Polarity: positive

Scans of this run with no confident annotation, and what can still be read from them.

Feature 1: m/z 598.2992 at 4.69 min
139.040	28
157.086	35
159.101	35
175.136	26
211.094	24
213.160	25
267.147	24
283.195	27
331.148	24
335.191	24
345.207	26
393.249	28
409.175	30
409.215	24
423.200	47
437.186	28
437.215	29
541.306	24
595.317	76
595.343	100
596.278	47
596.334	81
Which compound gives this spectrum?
Fragments with one fitting formula: 159.101 C8H15O3+, 157.086 C8H13O3+. No confident formula. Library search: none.

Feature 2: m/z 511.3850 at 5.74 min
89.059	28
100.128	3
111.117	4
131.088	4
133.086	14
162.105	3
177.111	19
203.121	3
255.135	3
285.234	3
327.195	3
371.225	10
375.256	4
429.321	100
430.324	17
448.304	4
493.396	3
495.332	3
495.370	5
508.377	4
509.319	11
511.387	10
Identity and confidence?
Best ion formula, uncertain: C26H55O9+.
Chance of each structure for C26H54O9 [M+H]+: CCCCCCCCCCOCCOCCOCCOCCOCCOCCOCCOCCO (0.39); something else (0.61)
Fragment ions: 89.059 = C4H9O2+; 133.086 = C6H13O3+; 177.111 = C8H17O4+; 429.321 = C24H45O6+; 511.387 = C26H55O9+ (precursor)

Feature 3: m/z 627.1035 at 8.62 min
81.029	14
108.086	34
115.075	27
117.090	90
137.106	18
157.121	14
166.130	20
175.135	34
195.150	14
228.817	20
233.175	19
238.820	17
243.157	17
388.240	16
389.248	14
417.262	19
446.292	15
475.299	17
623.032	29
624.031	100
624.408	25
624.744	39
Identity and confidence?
Fragments with one fitting formula: 115.075 C6H11O2+. No confident formula. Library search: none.
